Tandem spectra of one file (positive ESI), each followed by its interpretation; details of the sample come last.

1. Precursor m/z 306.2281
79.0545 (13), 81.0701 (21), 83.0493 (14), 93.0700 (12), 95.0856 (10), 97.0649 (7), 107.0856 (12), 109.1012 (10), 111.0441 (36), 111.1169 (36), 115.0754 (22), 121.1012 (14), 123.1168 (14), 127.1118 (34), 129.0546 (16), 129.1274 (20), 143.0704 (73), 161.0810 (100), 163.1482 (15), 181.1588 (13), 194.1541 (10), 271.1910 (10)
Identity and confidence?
Tentative formulas, best first: C15H32NO5+ (100% of fragment height). If C15H32NO5+: main product ions: 271.1910 C15H27O4+, 194.1541 C12H20NO+, 181.1588 C12H21O+, 163.1482 C12H19+, 161.0810 C7H13O4+, 143.0704 C7H11O3+, 129.1274 C8H17O+, 129.0546 C6H9O3+, 127.1118 C8H15O+, 123.1168 C9H15+, 121.1012 C9H13+, 115.0754 C6H11O2+, 111.1169 C8H15+, 111.0441 C6H7O2+, 109.1012 C8H13+, 107.0856 C8H11+, 97.0649 C6H9O+, 95.0856 C7H11+, 93.0700 C7H9+, 83.0493 C5H7O+, 81.0701 C6H9+, 79.0545 C6H7+. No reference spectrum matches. tR 8.8 min.

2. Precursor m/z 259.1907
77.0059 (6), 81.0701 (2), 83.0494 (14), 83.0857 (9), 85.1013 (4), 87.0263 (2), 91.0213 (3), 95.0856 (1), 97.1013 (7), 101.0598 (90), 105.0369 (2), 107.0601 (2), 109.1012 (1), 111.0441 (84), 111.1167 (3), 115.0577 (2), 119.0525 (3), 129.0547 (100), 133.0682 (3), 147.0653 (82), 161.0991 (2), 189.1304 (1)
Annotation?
Likely Mono(2-ethylhexyl) adipate, CCCCC(CC)COC(=O)CCCCC(=O)O or a close isomer (C14H26O4, [M+H]+). Likely class: Fatty Acyls. Estimated probability 0.80. tR 12.2 min.
Candidates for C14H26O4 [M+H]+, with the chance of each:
Mono(2-ethylhexyl) adipate, CCCCC(CC)COC(=O)CCCCC(=O)O, p=0.31
Diisobutyl adipate, CC(C)COC(=O)CCCCC(=O)OCC(C)C, p=0.04
something else, p=0.65
Peaks:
147.0653 = C6H11O4+
129.0547 = C6H9O3+
111.0441 = C6H7O2+
101.0598 = C5H9O2+
97.1013 = C7H13+
83.0857 = C6H11+
83.0494 = C5H7O+

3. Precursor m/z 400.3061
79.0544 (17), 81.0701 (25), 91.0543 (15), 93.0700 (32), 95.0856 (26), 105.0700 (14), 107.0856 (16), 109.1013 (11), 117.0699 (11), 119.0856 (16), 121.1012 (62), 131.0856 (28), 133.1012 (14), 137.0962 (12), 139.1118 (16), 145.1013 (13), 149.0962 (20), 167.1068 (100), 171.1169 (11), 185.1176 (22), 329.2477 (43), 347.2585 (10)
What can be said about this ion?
A weak lead: FA 22:3;O3, C22H38O5, [M+NH4]+. Estimated probability 0.51. tR 9.4 min.
Peaks:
347.2585 = C22H35O3+
329.2477 = C22H33O2+
185.1176 = C10H17O3+
171.1169 = C13H15+
167.1068 = C10H15O2+
149.0962 = C10H13O+
145.1013 = C11H13+
139.1118 = C9H15O+
137.0962 = C9H13O+
133.1012 = C10H13+
131.0856 = C10H11+
121.1012 = C9H13+
119.0856 = C9H11+
117.0699 = C9H9+
109.1013 = C8H13+
107.0856 = C8H11+
105.0700 = C8H9+
95.0856 = C7H11+
93.0700 = C7H9+
91.0543 = C7H7+
81.0701 = C6H9+
79.0544 = C6H7+

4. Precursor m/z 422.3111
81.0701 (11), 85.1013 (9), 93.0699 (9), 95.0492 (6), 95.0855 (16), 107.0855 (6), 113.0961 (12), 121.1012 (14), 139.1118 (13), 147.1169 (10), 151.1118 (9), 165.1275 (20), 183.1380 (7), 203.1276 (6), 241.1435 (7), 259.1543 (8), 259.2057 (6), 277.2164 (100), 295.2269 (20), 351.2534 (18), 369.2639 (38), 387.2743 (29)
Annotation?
A weak lead: MG 18:1;O3, C21H40O7, [M+NH4]+. Estimated probability 0.50. tR 8.4 min.
Peaks:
387.2743 = C21H39O6+
369.2639 = C21H37O5+
351.2534 = C21H35O4+
295.2269 = C18H31O3+
277.2164 = C18H29O2+
259.2057 = C18H27O+
203.1276 = C10H19O4+
183.1380 = C11H19O2+
165.1275 = C11H17O+
151.1118 = C10H15O+
147.1169 = C11H15+
139.1118 = C9H15O+
121.1012 = C9H13+
113.0961 = C7H13O+
107.0855 = C8H11+
95.0855 = C7H11+
95.0492 = C6H7O+
93.0699 = C7H9+
85.1013 = C6H13+
81.0701 = C6H9+

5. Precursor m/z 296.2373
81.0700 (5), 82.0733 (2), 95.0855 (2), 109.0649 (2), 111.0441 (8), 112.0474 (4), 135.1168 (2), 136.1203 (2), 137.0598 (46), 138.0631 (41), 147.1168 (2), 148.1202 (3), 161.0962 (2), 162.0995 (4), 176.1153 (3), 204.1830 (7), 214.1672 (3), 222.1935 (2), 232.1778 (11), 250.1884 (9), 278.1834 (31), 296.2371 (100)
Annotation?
Fragments with one fitting formula: 81.0700 C6H9+. No formula scored well. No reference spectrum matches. tR 9.0 min.

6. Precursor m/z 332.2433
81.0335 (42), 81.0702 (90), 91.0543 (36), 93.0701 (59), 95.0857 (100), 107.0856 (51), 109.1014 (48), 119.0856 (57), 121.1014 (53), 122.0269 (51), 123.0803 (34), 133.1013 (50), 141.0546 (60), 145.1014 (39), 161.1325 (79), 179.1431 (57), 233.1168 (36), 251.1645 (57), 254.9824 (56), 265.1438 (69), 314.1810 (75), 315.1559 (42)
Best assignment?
Best ion formula, uncertain: C17H34NO5+. Another ion of the same compound would help confirm this. Estimated probability 0.84. tR 8.0 min.
Peaks:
251.1645 = C15H23O3+
179.1431 = C12H19O+
161.1325 = C12H17+
145.1014 = C11H13+
141.0546 = C7H9O3+
133.1013 = C10H13+
123.0803 = C8H11O+
121.1014 = C9H13+
119.0856 = C9H11+
109.1014 = C8H13+
107.0856 = C8H11+
95.0857 = C7H11+
93.0701 = C7H9+
91.0543 = C7H7+
81.0702 = C6H9+
81.0335 = C5H5O+

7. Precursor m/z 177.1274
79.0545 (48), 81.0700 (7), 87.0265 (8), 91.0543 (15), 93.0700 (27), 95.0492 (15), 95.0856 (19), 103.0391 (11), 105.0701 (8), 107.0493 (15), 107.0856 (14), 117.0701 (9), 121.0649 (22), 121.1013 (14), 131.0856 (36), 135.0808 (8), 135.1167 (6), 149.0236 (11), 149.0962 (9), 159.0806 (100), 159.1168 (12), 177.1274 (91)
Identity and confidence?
The ion is C12H17O+. Possibly formed in the source. Estimated probability 1.00. tR 8.1 min.
Peaks:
177.1274 = C12H17O+ precursor
159.1168 = C12H15+
149.0962 = C10H13O+
135.1167 = C10H15+
135.0808 = C9H11O+
131.0856 = C10H11+
121.1013 = C9H13+
121.0649 = C8H9O+
117.0701 = C9H9+
107.0856 = C8H11+
107.0493 = C7H7O+
105.0701 = C8H9+
95.0856 = C7H11+
95.0492 = C6H7O+
93.0700 = C7H9+
91.0543 = C7H7+
81.0700 = C6H9+
79.0545 = C6H7+

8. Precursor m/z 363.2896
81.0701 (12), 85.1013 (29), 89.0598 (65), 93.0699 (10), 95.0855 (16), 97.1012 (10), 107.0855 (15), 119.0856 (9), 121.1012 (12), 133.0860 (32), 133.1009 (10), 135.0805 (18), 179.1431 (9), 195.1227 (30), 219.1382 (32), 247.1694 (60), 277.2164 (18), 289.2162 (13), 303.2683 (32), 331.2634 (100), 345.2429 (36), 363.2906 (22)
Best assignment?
Best ion formula, uncertain: C23H39O3+. Estimated probability 0.79. tR 10.7 min.
Peaks:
363.2906 = C23H39O3+ precursor
331.2634 = C22H35O2+
303.2683 = C21H35O+
289.2162 = C19H29O2+
277.2164 = C18H29O2+
247.1694 = C16H23O2+
219.1382 = C14H19O2+
179.1431 = C12H19O+
135.0805 = C9H11O+
133.1009 = C10H13+
121.1012 = C9H13+
119.0856 = C9H11+
107.0855 = C8H11+
97.1012 = C7H13+
95.0855 = C7H11+
93.0699 = C7H9+
85.1013 = C6H13+
81.0701 = C6H9+

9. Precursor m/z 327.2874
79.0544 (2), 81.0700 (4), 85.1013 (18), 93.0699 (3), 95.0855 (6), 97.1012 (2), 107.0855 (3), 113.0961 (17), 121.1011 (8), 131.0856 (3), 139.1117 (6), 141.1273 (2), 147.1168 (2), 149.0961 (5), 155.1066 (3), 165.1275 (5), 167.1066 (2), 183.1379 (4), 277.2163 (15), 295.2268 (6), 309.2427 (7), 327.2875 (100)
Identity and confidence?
Fragments with one fitting formula: 155.1066 C9H15O2+, 141.1273 C9H17O+, 139.1117 C9H15O+, 121.1011 C9H13+, 113.0961 C7H13O+, 107.0855 C8H11+, 97.1012 C7H13+, 95.0855 C7H11+, 93.0699 C7H9+, 85.1013 C6H13+, 81.0700 C6H9+, 79.0544 C6H7+. No formula scored well. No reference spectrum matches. tR 9.7 min.

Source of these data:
Source given for the study: environmental samples
Instrument: Q Exactive
Preparation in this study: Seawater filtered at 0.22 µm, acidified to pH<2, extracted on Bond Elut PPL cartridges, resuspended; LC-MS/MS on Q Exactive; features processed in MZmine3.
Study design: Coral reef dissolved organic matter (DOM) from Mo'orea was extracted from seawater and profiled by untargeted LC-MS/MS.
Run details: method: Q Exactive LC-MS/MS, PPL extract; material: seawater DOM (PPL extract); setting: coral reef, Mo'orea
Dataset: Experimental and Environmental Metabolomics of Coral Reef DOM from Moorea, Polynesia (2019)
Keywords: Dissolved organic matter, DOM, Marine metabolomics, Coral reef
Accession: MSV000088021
